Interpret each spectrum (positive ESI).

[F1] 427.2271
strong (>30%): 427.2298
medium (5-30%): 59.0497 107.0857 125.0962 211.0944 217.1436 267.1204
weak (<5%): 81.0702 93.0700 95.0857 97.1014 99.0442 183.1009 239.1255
Ion formula probably C20H36NaO8+. It comes off at 3.8 min.
Fragment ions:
  m/z 59.0497 C3H7O+
  m/z 81.0702 C6H9+
  m/z 93.0700 C7H9+
  m/z 95.0857 C7H11+
  m/z 97.1014 C7H13+
  m/z 99.0442 C5H7O2+
  m/z 107.0857 C8H11+
  m/z 183.1009 C10H15O3+
  m/z 211.0944 C9H16NaO4+
  m/z 217.1436 C11H21O4+
  m/z 239.1255 C11H20NaO4+
  m/z 267.1204 C12H20NaO5+
  m/z 427.2298 C20H36NaO8+ (precursor)

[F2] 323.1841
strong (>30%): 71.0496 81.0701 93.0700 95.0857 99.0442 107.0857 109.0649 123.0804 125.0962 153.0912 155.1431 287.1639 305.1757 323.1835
The ion is C18H27O5+. This scan alone may not settle the call. Confidence 0.96. It comes off at 3.8 min.
Fragment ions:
  m/z 71.0496 C4H7O+
  m/z 81.0701 C6H9+
  m/z 93.0700 C7H9+
  m/z 95.0857 C7H11+
  m/z 99.0442 C5H7O2+
  m/z 107.0857 C8H11+
  m/z 109.0649 C7H9O+
  m/z 153.0912 C9H13O2+
  m/z 155.1431 C10H19O+
  m/z 287.1639 C18H23O3+ loss of 2 H2O
  m/z 305.1757 C18H25O4+ loss of H2O
  m/z 323.1835 C18H27O5+ (precursor)

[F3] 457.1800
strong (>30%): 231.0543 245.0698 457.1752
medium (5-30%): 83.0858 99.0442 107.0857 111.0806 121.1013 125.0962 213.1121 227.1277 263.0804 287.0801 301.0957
Small ions: 107.0857 C8H11+, 83.0858 C6H11+. Tentative formulas, best first: C24H29N2O5S+ 0.11. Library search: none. It comes off at 3.8 min.

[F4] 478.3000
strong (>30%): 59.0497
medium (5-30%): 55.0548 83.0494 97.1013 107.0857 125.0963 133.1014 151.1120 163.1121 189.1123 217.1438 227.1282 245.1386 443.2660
Ion C23H44NO9+, likely [M+NH4]+ of C23H40O9; structure open. This scan alone may not settle the call. Confidence 0.71. It comes off at 3.8 min.
Fragment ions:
  m/z 55.0548 C4H7+
  m/z 59.0497 C3H7O+
  m/z 83.0494 C5H7O+
  m/z 97.1013 C7H13+
  m/z 107.0857 C8H11+
  m/z 151.1120 C10H15O+
  m/z 163.1121 C11H15O+
  m/z 189.1123 C9H17O4+
  m/z 217.1438 C11H21O4+
  m/z 227.1282 C12H19O4+
  m/z 245.1386 C12H21O5+
  m/z 443.2660 C23H39O8+ loss of H2O + NH3

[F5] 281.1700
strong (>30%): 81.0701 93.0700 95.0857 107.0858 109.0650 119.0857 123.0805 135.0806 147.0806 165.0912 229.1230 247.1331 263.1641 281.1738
Ion formula probably C14H26NaO4+. This scan alone may not settle the call. Confidence 0.74. It comes off at 3.8 min.
Possible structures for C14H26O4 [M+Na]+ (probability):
  11% Tetradecanedioic acid, O=C(O)CCCCCCCCCCCCC(=O)O
  89% none of these
Fragment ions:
  m/z 81.0701 C6H9+
  m/z 93.0700 C7H9+
  m/z 95.0857 C7H11+
  m/z 107.0858 C8H11+
  m/z 109.0650 C7H9O+
  m/z 119.0857 C9H11+
  m/z 147.0806 C10H11O+
  m/z 281.1738 C14H26NaO4+ (precursor)

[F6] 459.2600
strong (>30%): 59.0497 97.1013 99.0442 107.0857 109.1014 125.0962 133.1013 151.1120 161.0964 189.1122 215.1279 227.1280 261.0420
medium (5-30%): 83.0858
Ion formula probably C23H39O9+. Confidence 0.83. It comes off at 3.8 min.
Fragment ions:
  m/z 59.0497 C3H7O+
  m/z 83.0858 C6H11+
  m/z 97.1013 C7H13+
  m/z 99.0442 C5H7O2+
  m/z 107.0857 C8H11+
  m/z 109.1014 C8H13+
  m/z 151.1120 C10H15O+
  m/z 161.0964 C11H13O+
  m/z 189.1122 C9H17O4+
  m/z 215.1279 C11H19O4+
  m/z 227.1280 C12H19O4+

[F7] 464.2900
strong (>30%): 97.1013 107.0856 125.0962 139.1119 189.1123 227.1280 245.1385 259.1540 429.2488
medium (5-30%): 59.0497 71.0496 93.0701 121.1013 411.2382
Small ions: 107.0856 C8H11+, 97.1013 C7H13+, 93.0701 C7H9+, 59.0497 C3H7O+. No formula scored well. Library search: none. It comes off at 3.8 min.

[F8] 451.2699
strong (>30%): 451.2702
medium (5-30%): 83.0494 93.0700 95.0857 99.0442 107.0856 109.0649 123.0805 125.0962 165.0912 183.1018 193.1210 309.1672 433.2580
Neutral losses: H2O to 433.2580. Small ions: 107.0856 C8H11+, 95.0857 C7H11+, 93.0700 C7H9+. Tentative formulas, best first: C26H35N4O3+ 0.41. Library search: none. It comes off at 3.8 min.

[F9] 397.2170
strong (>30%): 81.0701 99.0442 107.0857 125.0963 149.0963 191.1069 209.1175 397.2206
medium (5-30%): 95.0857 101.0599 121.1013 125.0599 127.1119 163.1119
Small ions: 107.0857 C8H11+, 95.0857 C7H11+, 81.0701 C6H9+. Tentative formulas, best first: C16H33N2O9+ 0.10. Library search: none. It comes off at 3.8 min.

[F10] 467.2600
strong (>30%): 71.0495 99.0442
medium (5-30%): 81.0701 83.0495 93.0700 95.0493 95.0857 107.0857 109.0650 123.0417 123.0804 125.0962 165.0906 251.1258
Small ions: 107.0857 C8H11+, 95.0857 C7H11+, 93.0700 C7H9+, 81.0701 C6H9+. Tentative formulas, best first: C23H40NaO8+ 0.11; C20H39N2O10+ 0.09. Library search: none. It comes off at 3.8 min.

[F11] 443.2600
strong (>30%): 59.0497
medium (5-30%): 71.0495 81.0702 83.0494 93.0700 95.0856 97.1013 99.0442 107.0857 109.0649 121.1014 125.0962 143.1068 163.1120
Small ions: 107.0857 C8H11+, 97.1013 C7H13+, 95.0856 C7H11+, 93.0700 C7H9+, 81.0702 C6H9+, 59.0497 C3H7O+. Tentative formulas, best first: C30H35O3+ 0.19. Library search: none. It comes off at 3.8 min.

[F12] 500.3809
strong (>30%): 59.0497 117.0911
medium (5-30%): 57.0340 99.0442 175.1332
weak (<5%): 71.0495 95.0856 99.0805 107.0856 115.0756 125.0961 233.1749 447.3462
[M+NH4]+ of C24H50O9; best candidate, uncertain: PPG (8), CC(O)COC(C)COC(C)COC(C)COC(C)COC(C)COC(C)COC(C)CO. Confidence 0.59. It comes off at 3.9 min.
Possible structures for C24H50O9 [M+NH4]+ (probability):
  59% PPG (8), CC(O)COC(C)COC(C)COC(C)COC(C)COC(C)COC(C)COC(C)CO
  8% CC(O)COC(C)COC(C)COC(C)COCC(C)OCC(C)OCC(C)OCC(C)O
  33% none of these
Fragment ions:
  m/z 57.0340 C3H5O+
  m/z 59.0497 C3H7O+
  m/z 99.0442 C5H7O2+
  m/z 117.0911 C6H13O2+
  m/z 175.1332 C9H19O3+
  m/z 233.1749 C12H25O4+

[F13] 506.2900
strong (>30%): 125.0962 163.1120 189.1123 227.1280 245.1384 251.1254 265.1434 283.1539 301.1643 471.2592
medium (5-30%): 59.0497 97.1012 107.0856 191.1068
Small ions: 107.0856 C8H11+, 97.1012 C7H13+, 59.0497 C3H7O+. No formula scored well. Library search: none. It comes off at 3.9 min.

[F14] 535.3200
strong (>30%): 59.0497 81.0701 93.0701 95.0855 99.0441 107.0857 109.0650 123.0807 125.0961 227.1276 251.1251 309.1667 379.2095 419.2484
Small ions: 107.0857 C8H11+, 95.0855 C7H11+, 93.0701 C7H9+, 81.0701 C6H9+, 59.0497 C3H7O+. No formula scored well. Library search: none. It comes off at 3.9 min.

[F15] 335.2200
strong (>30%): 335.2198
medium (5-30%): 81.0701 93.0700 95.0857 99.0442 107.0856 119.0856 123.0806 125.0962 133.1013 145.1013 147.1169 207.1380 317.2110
The ion is C20H31O4+. This scan alone may not settle the call. Confidence 0.97. It comes off at 3.9 min.
Fragment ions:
  m/z 81.0701 C6H9+
  m/z 93.0700 C7H9+
  m/z 95.0857 C7H11+
  m/z 99.0442 C5H7O2+
  m/z 107.0856 C8H11+
  m/z 119.0856 C9H11+
  m/z 145.1013 C11H13+
  m/z 147.1169 C11H15+
  m/z 207.1380 C13H19O2+
  m/z 317.2110 C20H29O3+ loss of H2O
  m/z 335.2198 C20H31O4+ (precursor)

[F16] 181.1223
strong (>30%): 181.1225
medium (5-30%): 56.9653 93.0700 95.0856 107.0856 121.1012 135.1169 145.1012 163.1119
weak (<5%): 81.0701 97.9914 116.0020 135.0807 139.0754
Likely Dihydroactinidiolide, CC1(C)CCCC2(C)OC(=O)C=C12 (C11H16O2, [M+H]+). Likely class: Benzofurans. Confidence 0.81. It comes off at 3.9 min.
Possible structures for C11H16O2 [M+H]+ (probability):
  81% Dihydroactinidiolide, CC1(C)CCCC2(C)OC(=O)C=C12
  19% none of these
Fragment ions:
  m/z 81.0701 C6H9+
  m/z 93.0700 C7H9+ loss of C4H8O2
  m/z 95.0856 C7H11+ loss of C4H6O2
  m/z 107.0856 C8H11+ loss of C3H6O2
  m/z 135.1169 C10H15+ loss of CH2O2
  m/z 139.0754 C8H11O2+ loss of C3H6
  m/z 145.1012 C11H13+ loss of 2 H2O
  m/z 163.1119 C11H15O+ loss of H2O
  m/z 181.1225 C11H17O2+ (precursor)

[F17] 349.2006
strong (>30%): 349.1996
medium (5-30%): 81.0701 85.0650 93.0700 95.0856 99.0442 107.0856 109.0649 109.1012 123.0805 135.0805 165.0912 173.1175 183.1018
The ion is C20H29O5+. This scan alone may not settle the call. Confidence 0.97. It comes off at 3.9 min.
Fragment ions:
  m/z 81.0701 C6H9+
  m/z 85.0650 C5H9O+
  m/z 93.0700 C7H9+
  m/z 95.0856 C7H11+
  m/z 99.0442 C5H7O2+
  m/z 107.0856 C8H11+
  m/z 109.0649 C7H9O+
  m/z 109.1012 C8H13+
  m/z 165.0912 C10H13O2+
  m/z 173.1175 C9H17O3+
  m/z 183.1018 C10H15O3+
  m/z 349.1996 C20H29O5+ (precursor)

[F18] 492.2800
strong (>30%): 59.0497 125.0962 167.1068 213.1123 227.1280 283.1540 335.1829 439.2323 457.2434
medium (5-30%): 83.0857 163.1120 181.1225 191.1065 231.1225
Ion formula probably C23H42NO10+. It comes off at 3.9 min.
Fragment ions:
  m/z 59.0497 C3H7O+
  m/z 83.0857 C6H11+
  m/z 163.1120 C11H15O+
  m/z 167.1068 C10H15O2+
  m/z 181.1225 C11H17O2+
  m/z 191.1065 C12H15O2+
  m/z 213.1123 C11H17O4+
  m/z 227.1280 C12H19O4+
  m/z 231.1225 C11H19O5+
  m/z 283.1540 C15H23O5+
  m/z 439.2323 C23H35O8+ loss of 2 H2O + NH3
  m/z 457.2434 C23H37O9+ loss of H2O + NH3

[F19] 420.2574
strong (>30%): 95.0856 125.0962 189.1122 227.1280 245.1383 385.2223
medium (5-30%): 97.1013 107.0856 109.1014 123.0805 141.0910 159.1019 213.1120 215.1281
Ion formula probably C20H38NO8+. It comes off at 3.9 min.
Fragment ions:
  m/z 95.0856 C7H11+
  m/z 97.1013 C7H13+
  m/z 107.0856 C8H11+
  m/z 109.1014 C8H13+
  m/z 141.0910 C8H13O2+
  m/z 159.1019 C8H15O3+
  m/z 189.1122 C9H17O4+
  m/z 213.1120 C11H17O4+
  m/z 215.1281 C11H19O4+
  m/z 227.1280 C12H19O4+
  m/z 245.1383 C12H21O5+
  m/z 385.2223 C20H33O7+ loss of H2O + NH3

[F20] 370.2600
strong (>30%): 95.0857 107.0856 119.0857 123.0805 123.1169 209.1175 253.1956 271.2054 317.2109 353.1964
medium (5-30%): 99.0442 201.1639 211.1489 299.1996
Ion formula probably C20H36NO5+. Confidence 0.59. It comes off at 3.9 min.
Fragment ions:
  m/z 95.0857 C7H11+
  m/z 99.0442 C5H7O2+
  m/z 107.0856 C8H11+
  m/z 119.0857 C9H11+
  m/z 123.1169 C9H15+
  m/z 201.1639 C15H21+
  m/z 209.1175 C12H17O3+
  m/z 253.1956 C19H25+
  m/z 271.2054 C19H27O+ loss of CH9NO4
  m/z 299.1996 C20H27O2+ loss of H9NO3
  m/z 317.2109 C20H29O3+ loss of 2 H2O + NH3

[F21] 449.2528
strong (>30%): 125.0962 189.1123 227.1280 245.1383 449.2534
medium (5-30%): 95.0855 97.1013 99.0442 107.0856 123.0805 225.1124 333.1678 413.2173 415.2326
Tentatively Androsterone glucuronide, CC12CCC3C(CCC4CC(OC5OC(C(=O)O)C(O)C(O)C5O)CCC43C)C1CCC2=O or a related isomer (C25H38O8, [M+H-H2O]+). This scan alone may not settle the call. Confidence 0.53. It comes off at 3.9 min.
Possible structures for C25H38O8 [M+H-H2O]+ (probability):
  53% Androsterone glucuronide, CC12CCC3C(CCC4CC(OC5OC(C(=O)O)C(O)C(O)C5O)CCC43C)C1CCC2=O
  5% CC12CCC3C(CCC4CC(OC(=O)C(O)C(O)C(O)C(O)C=O)CCC43C)C1CCC2=O
  4% 5alpha-dihydrotestosterone 17-O-(beta-glucuronate), CC12CCC(=O)CC1CCC1C2CCC2(C)C(OC3OC(C(=O)O)C(O)C(O)C3O)CCC12
  38% none of these
Fragment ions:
  m/z 95.0855 C7H11+
  m/z 97.1013 C7H13+
  m/z 99.0442 C5H7O2+
  m/z 107.0856 C8H11+
  m/z 189.1123 C9H17O4+
  m/z 225.1124 C12H17O4+
  m/z 227.1280 C12H19O4+
  m/z 245.1383 C12H21O5+
  m/z 333.1678 C19H25O5+
  m/z 449.2534 C25H37O7+ (precursor)

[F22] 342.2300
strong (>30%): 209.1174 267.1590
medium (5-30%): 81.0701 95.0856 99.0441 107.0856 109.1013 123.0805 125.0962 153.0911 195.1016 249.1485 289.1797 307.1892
Small ions: 109.1013 C8H13+, 107.0856 C8H11+, 95.0856 C7H11+, 81.0701 C6H9+. Tentative formulas, best first: C18H32NO5+ 0.45. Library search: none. It comes off at 3.9 min.

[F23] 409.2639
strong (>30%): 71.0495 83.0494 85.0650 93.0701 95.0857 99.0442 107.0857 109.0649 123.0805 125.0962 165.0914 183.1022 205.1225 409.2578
Small ions: 107.0857 C8H11+, 95.0857 C7H11+, 93.0701 C7H9+. Tentative formulas, best first: C20H41O6S+ 0.21. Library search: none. It comes off at 3.9 min.

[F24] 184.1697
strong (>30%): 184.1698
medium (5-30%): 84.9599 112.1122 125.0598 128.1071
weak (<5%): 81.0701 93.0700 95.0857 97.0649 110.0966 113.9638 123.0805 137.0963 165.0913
Ion C11H22NO+, likely [M+H]+ of C11H21NO; structure open. Confidence 0.83. It comes off at 3.9 min.
Fragment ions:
  m/z 81.0701 C6H9+
  m/z 93.0700 C7H9+ loss of C4H13NO
  m/z 95.0857 C7H11+ loss of C4H11NO
  m/z 97.0649 C6H9O+ loss of C5H13N
  m/z 110.0966 C7H12N+ loss of C4H10O
  m/z 112.1122 C7H14N+ loss of C4H8O
  m/z 128.1071 C7H14NO+ loss of C4H8
  m/z 184.1698 C11H22NO+ (precursor)

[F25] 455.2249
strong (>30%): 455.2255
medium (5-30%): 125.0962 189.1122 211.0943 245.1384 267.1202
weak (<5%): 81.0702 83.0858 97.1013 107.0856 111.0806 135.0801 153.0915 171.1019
Ion formula probably C21H36NaO9+. It comes off at 3.9 min.
Fragment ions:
  m/z 83.0858 C6H11+
  m/z 97.1013 C7H13+
  m/z 107.0856 C8H11+
  m/z 171.1019 C9H15O3+
  m/z 189.1122 C9H17O4+
  m/z 211.0943 C9H16NaO4+
  m/z 245.1384 C12H21O5+
  m/z 267.1202 C12H20NaO5+
  m/z 455.2255 C21H36NaO9+ (precursor)

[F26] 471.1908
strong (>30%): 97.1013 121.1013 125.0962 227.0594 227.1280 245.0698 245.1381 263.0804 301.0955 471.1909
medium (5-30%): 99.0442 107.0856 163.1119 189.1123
Small ions: 107.0856 C8H11+, 97.1013 C7H13+. No formula scored well. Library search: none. It comes off at 4.0 min.

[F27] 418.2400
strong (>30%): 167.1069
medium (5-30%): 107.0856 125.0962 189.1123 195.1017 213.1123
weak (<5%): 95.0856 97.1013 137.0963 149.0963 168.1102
Ion formula probably C20H36NO8+. Confidence 0.71. It comes off at 4.0 min.
Fragment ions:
  m/z 97.1013 C7H13+
  m/z 107.0856 C8H11+
  m/z 137.0963 C9H13O+
  m/z 167.1069 C10H15O2+
  m/z 189.1123 C9H17O4+
  m/z 195.1017 C11H15O3+
  m/z 213.1123 C11H17O4+

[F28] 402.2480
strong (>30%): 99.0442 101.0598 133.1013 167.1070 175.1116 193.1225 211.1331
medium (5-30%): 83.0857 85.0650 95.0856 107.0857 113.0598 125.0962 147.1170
Ion C20H36NO7+, likely [M+NH4]+ of C20H32O7; structure open. Confidence 0.78. It comes off at 4.0 min.
Fragment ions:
  m/z 83.0857 C6H11+
  m/z 85.0650 C5H9O+
  m/z 95.0856 C7H11+
  m/z 99.0442 C5H7O2+
  m/z 101.0598 C5H9O2+
  m/z 107.0857 C8H11+
  m/z 113.0598 C6H9O2+
  m/z 147.1170 C11H15+
  m/z 167.1070 C10H15O2+
  m/z 175.1116 C12H15O+
  m/z 193.1225 C12H17O2+
  m/z 211.1331 C12H19O3+

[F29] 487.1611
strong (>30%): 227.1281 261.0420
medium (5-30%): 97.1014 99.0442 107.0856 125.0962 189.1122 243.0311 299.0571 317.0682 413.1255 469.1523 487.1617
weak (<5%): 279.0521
Neutral losses: H2O to 469.1523. Small ions: 107.0856 C8H11+, 97.1014 C7H13+. Tentative formulas, best first: C26H23N4O6+ 0.21. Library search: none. It comes off at 4.0 min.

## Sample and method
Source: Homo sapiens
Acquired on: Q Exactive
Extract: ethanol-water (9:1)
Clinical group: healthy
Method: C18 positive ESI, Q Exactive
Material: vagina
Dataset: Amerindians UrbanizationGradient
Keywords: feces, urine, skin, urban
